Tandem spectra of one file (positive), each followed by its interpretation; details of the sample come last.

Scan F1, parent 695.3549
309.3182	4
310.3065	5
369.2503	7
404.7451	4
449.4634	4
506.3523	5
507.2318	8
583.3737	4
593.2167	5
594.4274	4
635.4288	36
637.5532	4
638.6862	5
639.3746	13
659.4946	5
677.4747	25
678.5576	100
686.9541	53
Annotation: Best ion formula, uncertain: C35H57N2O8P2+. This ion alone may not settle the call. Much of the strong signal is not assigned to this ion. tR 1391 s.

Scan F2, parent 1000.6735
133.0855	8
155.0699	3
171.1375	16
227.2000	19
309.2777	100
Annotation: Low-mass fragments fit 171.1375 C10H19O2+, 133.0855 C6H13O3+. tR 1397 s.

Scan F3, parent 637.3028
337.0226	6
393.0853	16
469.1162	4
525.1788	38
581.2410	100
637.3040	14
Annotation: Precursor loses C4H8 to 581.2410. Best ion formula, uncertain: C33H51O8P2+. This ion alone may not settle the call. Estimated probability 0.70. tR 1384 s.

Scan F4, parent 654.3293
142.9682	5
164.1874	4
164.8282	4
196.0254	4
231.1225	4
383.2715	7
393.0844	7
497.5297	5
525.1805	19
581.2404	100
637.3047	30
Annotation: Precursor loses NH3 to 637.3047. Fragment formulas: 637.3047 C33H51O8P2+, 581.2404 C29H43O8P2+. Best ion formula, uncertain: C33H54NO8P2+. Estimated probability 0.58. tR 1385 s.
Structure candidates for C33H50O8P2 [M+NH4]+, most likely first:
CC(C)(C)c1ccc(OP2(=O)OCC3(CO2)COP(=O)(Oc2ccc(C(C)(C)C)cc2C(C)(C)C)OC3)c(C(C)(C)C)c1 (33%)
none of these (67%)

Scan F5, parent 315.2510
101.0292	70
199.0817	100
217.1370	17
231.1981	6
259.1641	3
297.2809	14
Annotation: The ion is C18H35O4+. A better scan would help confirm this. Much of the strong signal is not assigned to this ion. tR 1379 s.

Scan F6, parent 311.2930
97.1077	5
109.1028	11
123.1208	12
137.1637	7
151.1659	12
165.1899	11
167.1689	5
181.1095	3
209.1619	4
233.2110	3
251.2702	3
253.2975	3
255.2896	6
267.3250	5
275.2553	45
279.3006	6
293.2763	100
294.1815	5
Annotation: Best ion formula, uncertain: C20H39O2+. Much of the strong signal is not assigned to this ion. tR 1396 s.

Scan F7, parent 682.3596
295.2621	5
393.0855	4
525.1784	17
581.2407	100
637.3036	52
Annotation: Precursor loses C2H7N to 637.3036. Formula candidates: C31H56NO15+ (score 0.34, explains 100%). tR 1391 s.

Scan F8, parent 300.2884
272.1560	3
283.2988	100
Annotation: The ion is C18H38NO2+. Much of the strong signal is not assigned to this ion. tR 1364 s.

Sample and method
Species: Homo sapiens
Acquired on: LTQ Orbitrap Velos
Time: 24 h
Extract: MPLEx chloroform phase (lipids)
Method: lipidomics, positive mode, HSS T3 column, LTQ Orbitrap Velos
Treatment: icMERS-CoV infection
Material: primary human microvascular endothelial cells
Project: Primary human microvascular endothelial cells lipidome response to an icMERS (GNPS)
